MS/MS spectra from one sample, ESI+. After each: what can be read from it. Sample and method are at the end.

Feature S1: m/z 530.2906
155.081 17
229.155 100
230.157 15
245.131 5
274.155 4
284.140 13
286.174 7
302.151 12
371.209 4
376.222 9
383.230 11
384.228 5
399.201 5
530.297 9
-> Tentative composition C27H40N5O6+. This scan alone may not settle the call. Confidence 0.57. RT = 84 s.
Structure candidates for C27H39N5O6 [M+H]+, most likely first: CCC(C)C(NC(=O)C1CCCN1C(=O)CNC(=O)C1CCCN1C(=O)C(N)Cc1ccccc1)C(=O)O, p=20% | CC(C)CC(NC(=O)C1CCCN1C(=O)CNC(=O)C1CCCN1C(=O)C(N)Cc1ccccc1)C(=O)O (in silico), p=4% | other, p=76%

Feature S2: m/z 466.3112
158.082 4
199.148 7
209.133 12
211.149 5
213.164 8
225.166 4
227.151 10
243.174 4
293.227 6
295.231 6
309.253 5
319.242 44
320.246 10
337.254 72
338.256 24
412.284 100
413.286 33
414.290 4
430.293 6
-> [M+H]+ of C26H43NO6; best candidate, uncertain: glycocholic acid, CC(CCC(=O)NCC(=O)O)C1CCC2C3C(O)CC4CC(O)CCC4(C)C3CC(O)C12C. Class: Steroids and steroid derivatives. Confidence 0.55. RT = 87 s.
Structure candidates for C26H43NO6 [M+H]+, most likely first: glycocholic acid, CC(CCC(=O)NCC(=O)O)C1CCC2C3C(O)CC4CC(O)CCC4(C)C3CC(O)C12C, p=55% | CC(CCC(=O)NCC(=O)O)C1CCC2C3(O)CCC4CC(O)CCC4(C)C3CC(O)C12C, p=13% | CC(CCC(=O)NCC(=O)O)C1CCC2C3CC(O)C4CC(O)CCC4(C)C3CC(O)C12C, p=3% | other, p=29%

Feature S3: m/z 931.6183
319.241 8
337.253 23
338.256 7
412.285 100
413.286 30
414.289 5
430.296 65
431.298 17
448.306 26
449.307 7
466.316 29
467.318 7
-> Tentatively glycocholic acid, CC(CCC(=O)NCC(=O)O)C1CCC2C3C(O)CC4CC(O)CCC4(C)C3CC(O)C12C or a related isomer (C26H43NO6, [2M+H]+). This ion alone may not settle the call. Confidence 0.64. RT = 87 s

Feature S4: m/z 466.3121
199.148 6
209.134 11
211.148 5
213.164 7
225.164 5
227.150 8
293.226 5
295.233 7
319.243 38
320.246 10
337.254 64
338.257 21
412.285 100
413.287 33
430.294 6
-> [M+H]+ of C26H43NO6; best candidate, uncertain: glycocholic acid, CC(CCC(=O)NCC(=O)O)C1CCC2C3C(O)CC4CC(O)CCC4(C)C3CC(O)C12C. Class: Steroids and steroid derivatives. Confidence 0.55. RT = 91 s.
Structure candidates for C26H43NO6 [M+H]+, most likely first: glycocholic acid, CC(CCC(=O)NCC(=O)O)C1CCC2C3C(O)CC4CC(O)CCC4(C)C3CC(O)C12C, p=55% | CC(CCC(=O)NCC(=O)O)C1CCC2C3(O)CCC4CC(O)CCC4(C)C3CC(O)C12C, p=13% | CC(CCC(=O)NCC(=O)O)C1CCC2C3CC(O)C4CC(O)CCC4(C)C3CC(O)C12C, p=3% | other, p=29%

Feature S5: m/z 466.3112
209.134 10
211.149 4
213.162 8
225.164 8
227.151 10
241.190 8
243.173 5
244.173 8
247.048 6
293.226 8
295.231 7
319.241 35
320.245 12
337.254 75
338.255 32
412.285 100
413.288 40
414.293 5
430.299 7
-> [M+H]+ of C26H43NO6; best candidate, uncertain: glycocholic acid, CC(CCC(=O)NCC(=O)O)C1CCC2C3C(O)CC4CC(O)CCC4(C)C3CC(O)C12C. Class: Steroids and steroid derivatives. Confidence 0.54. RT = 95 s.
Structure candidates for C26H43NO6 [M+H]+, most likely first: glycocholic acid, CC(CCC(=O)NCC(=O)O)C1CCC2C3C(O)CC4CC(O)CCC4(C)C3CC(O)C12C, p=54% | CC(CCC(=O)NCC(=O)O)C1CCC2C3(O)CCC4CC(O)CCC4(C)C3CC(O)C12C, p=13% | CC(CCC(=O)NCC(=O)O)C1CCC2C3CC(O)C4CC(O)CCC4(C)C3CC(O)C12C, p=3% | other, p=30%

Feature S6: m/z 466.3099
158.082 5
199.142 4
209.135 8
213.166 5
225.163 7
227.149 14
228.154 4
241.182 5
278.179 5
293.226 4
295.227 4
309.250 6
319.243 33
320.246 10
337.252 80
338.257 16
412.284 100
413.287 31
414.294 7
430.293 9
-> [M+H]+ of C26H43NO6; best candidate, uncertain: glycocholic acid, CC(CCC(=O)NCC(=O)O)C1CCC2C3C(O)CC4CC(O)CCC4(C)C3CC(O)C12C. Class: Steroids and steroid derivatives. Confidence 0.55. RT = 99 s.
Structure candidates for C26H43NO6 [M+H]+, most likely first: glycocholic acid, CC(CCC(=O)NCC(=O)O)C1CCC2C3C(O)CC4CC(O)CCC4(C)C3CC(O)C12C, p=55% | CC(CCC(=O)NCC(=O)O)C1CCC2C3(O)CCC4CC(O)CCC4(C)C3CC(O)C12C, p=13% | CC(CCC(=O)NCC(=O)O)C1CCC2C3CC(O)C4CC(O)CCC4(C)C3CC(O)C12C, p=3% | other, p=29%

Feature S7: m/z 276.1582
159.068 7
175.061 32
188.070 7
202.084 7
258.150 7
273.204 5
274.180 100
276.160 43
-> The ion is C16H22NO3+. This scan alone may not settle the call. RT = 111 s

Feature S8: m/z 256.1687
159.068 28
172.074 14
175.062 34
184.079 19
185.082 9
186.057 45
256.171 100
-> Probably not a sample metabolite as such: calcium adduct ion, CaC13H28O2+. Confidence 0.89. RT = 112 s

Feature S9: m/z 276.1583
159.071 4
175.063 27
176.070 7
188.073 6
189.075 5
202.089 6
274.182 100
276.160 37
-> The ion is C16H22NO3+. This scan alone may not settle the call. Much of the strong signal is not assigned to this ion. RT = 114 s

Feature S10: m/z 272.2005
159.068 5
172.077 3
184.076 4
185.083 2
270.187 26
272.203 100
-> [M+H]+ of C18H25NO; best candidate, uncertain: 2-Nonylquinolin-4(1h)-One, CCCCCCCCCc1cc(=O)c2ccccc2[nH]1. RT = 120 s

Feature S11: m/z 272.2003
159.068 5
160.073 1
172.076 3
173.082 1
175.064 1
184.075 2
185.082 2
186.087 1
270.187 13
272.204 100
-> [M+H]+ of C18H25NO; best candidate, uncertain: 2-Nonylquinolin-4(1h)-One, CCCCCCCCCc1cc(=O)c2ccccc2[nH]1. RT = 128 s

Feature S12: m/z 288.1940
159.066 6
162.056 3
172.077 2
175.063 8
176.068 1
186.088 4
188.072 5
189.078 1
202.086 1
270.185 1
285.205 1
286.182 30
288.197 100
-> Tentative composition C18H26NO2+. RT = 128 s

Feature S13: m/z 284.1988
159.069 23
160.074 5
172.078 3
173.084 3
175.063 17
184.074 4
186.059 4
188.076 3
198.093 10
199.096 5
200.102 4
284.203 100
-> Ion C19H26NO+, likely [M+H]+ of C19H25NO; structure open. RT = 132 s

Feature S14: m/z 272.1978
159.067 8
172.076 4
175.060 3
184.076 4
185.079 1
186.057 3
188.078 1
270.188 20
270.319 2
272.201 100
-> Ion C18H26NO+, likely [M+H]+ of C18H25NO; structure open. RT = 136 s

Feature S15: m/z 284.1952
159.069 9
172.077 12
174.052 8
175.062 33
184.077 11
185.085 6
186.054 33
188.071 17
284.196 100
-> Probably not a sample metabolite as such: calcium adduct ion, CaC13H30N3O+. Confidence 0.91. RT = 137 s

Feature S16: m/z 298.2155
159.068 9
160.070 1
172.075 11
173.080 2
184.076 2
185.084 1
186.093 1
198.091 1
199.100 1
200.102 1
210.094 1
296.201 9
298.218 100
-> Ion C20H28NO+, likely [M+H]+ of C20H27NO; structure open. Confidence 0.75. RT = 139 s

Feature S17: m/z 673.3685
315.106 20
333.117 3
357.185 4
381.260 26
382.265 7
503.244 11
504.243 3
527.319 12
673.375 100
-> Tentatively Rha-Rha-C10-C10, CCCCCCCC(CC(=O)O)OC(=O)CC(CCCCCCC)OC1OC(C)C(O)C(O)C1OC1OC(C)C(O)C(O)C1O or a related isomer (C32H58O13, [M+Na]+). Class: Fatty Acyls. Confidence 0.52. RT = 141 s.
Structure candidates for C32H58O13 [M+Na]+, most likely first: Rha-Rha-C10-C10, CCCCCCCC(CC(=O)O)OC(=O)CC(CCCCCCC)OC1OC(C)C(O)C(O)C1OC1OC(C)C(O)C(O)C1O, p=39% | CCCCCCCC(CC(=O)O)OC(=O)CC(CCCCCCC)OC1OC(C)C(O)C(OC2OC(C)C(O)C(O)C2O)C1O, p=6% | CCCCCCCC(CC(=O)O)OC(=O)CC(CCCCCCC)OC1(OC2OC(C)C(O)C(O)C2O)COC(C)C(O)C1O, p=5% | CCCCCC(C)C(CC(=O)O)OC(=O)CC(OC1OC(C)C(O)C(O)C1OC1OC(C)C(O)C(O)C1O)C(C)CCCCC, p=4% | other, p=46%

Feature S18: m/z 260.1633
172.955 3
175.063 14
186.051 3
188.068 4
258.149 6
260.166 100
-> Ion C16H22NO2+, likely [M+H]+ of C16H21NO2; structure open. RT = 148 s

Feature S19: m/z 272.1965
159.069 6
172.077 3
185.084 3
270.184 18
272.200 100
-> Ion C18H26NO+, likely [M+H]+ of C18H25NO; structure open. RT = 149 s

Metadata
Sample origin: Pseudomonas
Instrument: micrOTOF-Q II
Preparation in this study: Isolates cultured and extracted; LC-MS/MS on a Bruker micrOTOF-Q II.
Method: micrOTOF-Q II LC-MS/MS
Dataset: 262 Pseudomonas Collection
Accession: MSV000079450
